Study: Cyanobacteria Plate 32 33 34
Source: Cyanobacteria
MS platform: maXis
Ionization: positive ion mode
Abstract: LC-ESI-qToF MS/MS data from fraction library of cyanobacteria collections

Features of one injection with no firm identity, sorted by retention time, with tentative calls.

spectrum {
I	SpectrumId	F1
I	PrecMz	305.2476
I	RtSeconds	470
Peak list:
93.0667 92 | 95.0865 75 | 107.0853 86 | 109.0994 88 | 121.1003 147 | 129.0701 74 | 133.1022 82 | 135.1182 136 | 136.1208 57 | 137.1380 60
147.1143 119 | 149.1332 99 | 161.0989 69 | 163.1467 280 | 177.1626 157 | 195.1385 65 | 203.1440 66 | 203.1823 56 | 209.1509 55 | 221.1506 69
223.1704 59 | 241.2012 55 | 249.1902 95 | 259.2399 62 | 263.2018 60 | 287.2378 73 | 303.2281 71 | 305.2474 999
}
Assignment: Composition C20H33O2+; not identified further.

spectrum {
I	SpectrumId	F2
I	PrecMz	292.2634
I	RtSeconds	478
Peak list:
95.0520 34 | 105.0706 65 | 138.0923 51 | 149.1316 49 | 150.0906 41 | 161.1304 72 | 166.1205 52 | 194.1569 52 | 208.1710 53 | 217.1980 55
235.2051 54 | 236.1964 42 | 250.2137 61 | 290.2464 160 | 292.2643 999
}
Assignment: Likely formula C19H33NO ([M+H]+, ion C19H34NO+).

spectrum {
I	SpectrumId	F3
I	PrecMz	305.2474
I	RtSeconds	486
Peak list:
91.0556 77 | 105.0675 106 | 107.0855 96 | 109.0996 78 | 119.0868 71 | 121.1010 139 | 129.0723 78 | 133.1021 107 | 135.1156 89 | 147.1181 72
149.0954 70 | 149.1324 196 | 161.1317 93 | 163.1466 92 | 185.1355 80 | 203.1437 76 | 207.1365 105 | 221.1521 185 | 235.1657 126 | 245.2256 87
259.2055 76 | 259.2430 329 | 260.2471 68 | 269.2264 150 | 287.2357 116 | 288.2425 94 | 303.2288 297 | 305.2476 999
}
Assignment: A weak lead: FA 20:4, C20H32O2, [M+H]+.
Assigned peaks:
- 107.0855 C8H11+
- 121.1010 C9H13+
- 133.1021 C10H13+
- 149.0954 C10H13O+
- 149.1324 C11H17+
- 161.1317 C12H17+
- 203.1437 C14H19O+
- 207.1365 C13H19O2+
- 221.1521 C14H21O2+
- 245.2256 C18H29+
- 259.2055 C18H27O+
- 259.2430 C19H31+
- 269.2264 C20H29+
- 287.2357 C20H31O+
- 305.2476 precursor

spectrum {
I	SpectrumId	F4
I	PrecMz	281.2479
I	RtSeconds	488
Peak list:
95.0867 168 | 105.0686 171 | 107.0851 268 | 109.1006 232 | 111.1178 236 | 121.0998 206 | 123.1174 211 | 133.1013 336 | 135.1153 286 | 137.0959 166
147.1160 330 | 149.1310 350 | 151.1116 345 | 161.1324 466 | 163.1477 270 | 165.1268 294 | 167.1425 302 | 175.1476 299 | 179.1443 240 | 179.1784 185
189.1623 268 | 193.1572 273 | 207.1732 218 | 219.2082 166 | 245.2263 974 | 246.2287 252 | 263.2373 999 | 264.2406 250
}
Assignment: Likely formula C18H32O2 ([M+H]+, ion C18H33O2+).
Assigned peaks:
- 107.0851 C8H11+
- 109.1006 C8H13+
- 111.1178 C8H15+
- 123.1174 C9H15+
- 133.1013 C10H13+
- 137.0959 C9H13O+
- 147.1160 C11H15+
- 151.1116 C10H15O+
- 163.1477 C12H19+
- 165.1268 C11H17O+
- 167.1425 C11H19O+
- 179.1784 C13H23+
- 207.1732 C14H23O+
- 245.2263 C18H29+
- 263.2373 C18H31O+

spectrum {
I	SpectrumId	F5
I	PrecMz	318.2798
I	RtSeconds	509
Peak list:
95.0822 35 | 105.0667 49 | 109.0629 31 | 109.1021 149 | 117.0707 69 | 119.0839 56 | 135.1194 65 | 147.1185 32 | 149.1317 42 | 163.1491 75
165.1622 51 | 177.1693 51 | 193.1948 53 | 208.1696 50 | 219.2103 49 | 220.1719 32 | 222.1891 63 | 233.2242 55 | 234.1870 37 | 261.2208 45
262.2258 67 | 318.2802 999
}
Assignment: Composition C21H36NO+; not identified further.

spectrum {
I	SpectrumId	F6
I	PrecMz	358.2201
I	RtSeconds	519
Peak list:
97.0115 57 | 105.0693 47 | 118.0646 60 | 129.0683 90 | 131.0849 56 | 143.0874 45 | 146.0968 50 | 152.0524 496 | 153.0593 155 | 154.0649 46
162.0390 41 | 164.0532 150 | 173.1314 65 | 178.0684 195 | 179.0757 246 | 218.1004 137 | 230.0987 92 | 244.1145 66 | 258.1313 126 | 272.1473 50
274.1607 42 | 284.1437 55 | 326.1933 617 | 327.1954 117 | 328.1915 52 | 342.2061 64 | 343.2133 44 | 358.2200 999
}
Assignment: Likely formula C22H31NOS ([M+H]+, ion C22H32NOS+).
Assigned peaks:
- 97.0115 C5H5S+
- 105.0693 C8H9+
- 118.0646 C8H8N+
- 131.0849 C10H11+
- 146.0968 C10H12N+
- 152.0524 C8H10NS+
- 164.0532 C9H10NS+
- 173.1314 C13H17+
- 178.0684 C10H12NS+
- 179.0757 C10H13NS+•
- 218.1004 C13H16NS+
- 230.0987 C14H16NS+
- 244.1145 C15H18NS+
- 258.1313 C16H20NS+
- 272.1473 C17H22NS+
- 274.1607 C17H24NS+
- 326.1933 C21H28NS+
- 358.2200 precursor
Ranked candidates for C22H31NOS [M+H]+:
- 0.11 C=CCC(CCC=CC=CCCC=Cc1csc(C2CC2C)n1)OC (in silico)
- 0.10 C=CCC(O)CCC(C)=CC=CCCC=Cc1csc(C2CC2C)n1
- 0.79 something else

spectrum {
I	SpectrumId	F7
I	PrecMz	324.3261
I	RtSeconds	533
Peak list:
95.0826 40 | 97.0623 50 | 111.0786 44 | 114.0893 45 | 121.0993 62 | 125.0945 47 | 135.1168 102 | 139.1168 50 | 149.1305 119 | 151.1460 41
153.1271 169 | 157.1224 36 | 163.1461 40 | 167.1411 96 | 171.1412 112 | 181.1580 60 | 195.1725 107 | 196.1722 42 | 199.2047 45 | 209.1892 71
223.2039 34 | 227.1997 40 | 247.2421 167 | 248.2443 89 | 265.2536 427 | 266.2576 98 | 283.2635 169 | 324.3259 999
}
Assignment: Ion formula probably C21H42NO+. This scan alone may not settle the call.

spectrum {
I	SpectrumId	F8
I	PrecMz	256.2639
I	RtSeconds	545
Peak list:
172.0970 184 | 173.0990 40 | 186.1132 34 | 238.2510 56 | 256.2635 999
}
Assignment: Ion formula probably C16H34NO+.

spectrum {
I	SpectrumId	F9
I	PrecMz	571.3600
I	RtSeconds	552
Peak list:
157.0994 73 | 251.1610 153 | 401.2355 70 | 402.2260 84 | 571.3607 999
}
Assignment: Likely formula C32H52O7 ([M+Na]+, ion C32H52NaO7+). This scan alone may not settle the call.
Assigned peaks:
- 251.1610 C13H24NaO3+
- 571.3607 precursor

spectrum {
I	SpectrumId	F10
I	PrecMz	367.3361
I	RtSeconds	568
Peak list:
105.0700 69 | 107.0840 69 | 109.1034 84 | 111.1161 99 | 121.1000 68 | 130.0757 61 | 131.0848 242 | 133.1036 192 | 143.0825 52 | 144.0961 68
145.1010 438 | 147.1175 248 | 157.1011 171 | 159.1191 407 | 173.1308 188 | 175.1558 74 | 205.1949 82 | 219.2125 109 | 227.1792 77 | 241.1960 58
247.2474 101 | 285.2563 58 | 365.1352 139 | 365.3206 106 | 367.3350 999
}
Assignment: Ion formula probably C27H43+.

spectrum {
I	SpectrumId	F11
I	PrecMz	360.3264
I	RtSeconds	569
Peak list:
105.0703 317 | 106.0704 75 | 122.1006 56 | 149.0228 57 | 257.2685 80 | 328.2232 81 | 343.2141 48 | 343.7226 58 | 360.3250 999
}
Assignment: Composition C24H42NO+; not identified further. This scan alone may not settle the call.

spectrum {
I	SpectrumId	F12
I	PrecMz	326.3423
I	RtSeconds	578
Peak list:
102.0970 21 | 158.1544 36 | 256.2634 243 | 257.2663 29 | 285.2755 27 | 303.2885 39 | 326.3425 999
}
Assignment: Likely formula C21H43NO ([M+H]+, ion C21H44NO+). Class: Fatty Acyls.
Assigned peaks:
- 158.1544 C9H20NO+
- 256.2634 C16H34NO+
- 326.3425 precursor
Ranked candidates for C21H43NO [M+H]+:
- 0.16 amylamine-C16:0, CCCCCCCCCCCCCCCC(=O)NCCCCC
- 0.10 N-(3-methylbutyl)hexadecanamide, CCCCCCCCCCCCCCCC(=O)NCCC(C)C
- 0.06 CCCCCCCCCCCCCCCC(=O)NCC(C)CC (in silico)
- 0.68 something else

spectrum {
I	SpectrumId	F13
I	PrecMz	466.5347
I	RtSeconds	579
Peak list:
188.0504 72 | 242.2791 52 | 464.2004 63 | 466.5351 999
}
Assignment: Composition C32H68N+; not identified further.

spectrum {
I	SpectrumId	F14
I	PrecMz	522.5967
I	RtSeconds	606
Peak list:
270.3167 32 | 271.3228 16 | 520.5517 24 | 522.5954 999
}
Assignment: Composition C36H76N+; not identified further.

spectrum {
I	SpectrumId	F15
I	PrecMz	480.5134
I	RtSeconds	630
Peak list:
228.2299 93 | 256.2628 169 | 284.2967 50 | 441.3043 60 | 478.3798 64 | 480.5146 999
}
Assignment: Ion formula probably C32H66NO+. This scan alone may not settle the call.

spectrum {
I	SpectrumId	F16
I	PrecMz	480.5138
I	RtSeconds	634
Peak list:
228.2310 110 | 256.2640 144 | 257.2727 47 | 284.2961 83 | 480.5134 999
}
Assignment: Likely formula C32H65NO ([M+H]+, ion C32H66NO+).
Assigned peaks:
- 228.2310 C14H30NO+
- 256.2640 C16H34NO+
- 284.2961 C18H38NO+
- 480.5134 precursor
Ranked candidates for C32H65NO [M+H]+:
- 0.28 N-octadecyltetradecanamide, CCCCCCCCCCCCCCCCCCNC(=O)CCCCCCCCCCCCC
- 0.24 N-hexadecylhexadecanamide, CCCCCCCCCCCCCCCCNC(=O)CCCCCCCCCCCCCCC
- 0.07 N-tetradecyloctadecanamide, CCCCCCCCCCCCCCCCCC(=O)NCCCCCCCCCCCCCC
- 0.41 something else

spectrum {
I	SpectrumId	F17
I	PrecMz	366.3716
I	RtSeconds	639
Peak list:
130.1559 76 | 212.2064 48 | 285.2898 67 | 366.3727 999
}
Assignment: Ion formula probably C24H48NO+. This scan alone may not settle the call.

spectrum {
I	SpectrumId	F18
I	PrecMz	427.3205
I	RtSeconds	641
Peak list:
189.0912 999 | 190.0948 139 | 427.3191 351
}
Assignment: Ion formula probably C28H43O3+. This scan alone may not settle the call.
Assigned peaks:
- 189.0912 C12H13O2+
- 427.3191 precursor

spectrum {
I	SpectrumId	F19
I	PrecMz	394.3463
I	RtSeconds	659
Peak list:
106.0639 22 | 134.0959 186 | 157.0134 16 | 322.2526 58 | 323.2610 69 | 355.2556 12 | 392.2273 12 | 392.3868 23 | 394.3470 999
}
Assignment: Tentatively DODPA, CC(C)(C)CC(C)(C)c1ccc(Nc2ccc(C(C)(C)CC(C)(C)C)cc2)cc1 (C28H43N, [M+H]+). Class: Benzene and substituted derivatives.
Assigned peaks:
- 134.0959 C9H12N+
- 322.2526 C23H32N+
- 323.2610 C23H33N+•
- 394.3470 precursor
Ranked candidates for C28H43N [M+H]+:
- 0.68 DODPA, CC(C)(C)CC(C)(C)c1ccc(Nc2ccc(C(C)(C)CC(C)(C)C)cc2)cc1
- 0.12 CCCCCC(C)(C)c1ccc(Nc2ccc(C(C)(C)CCCCC)cc2)cc1
- 0.04 CCC(C)(C)C(C)(C)c1ccc(Nc2ccc(C(C)(C)C(C)(C)CC)cc2)cc1
- 0.16 something else
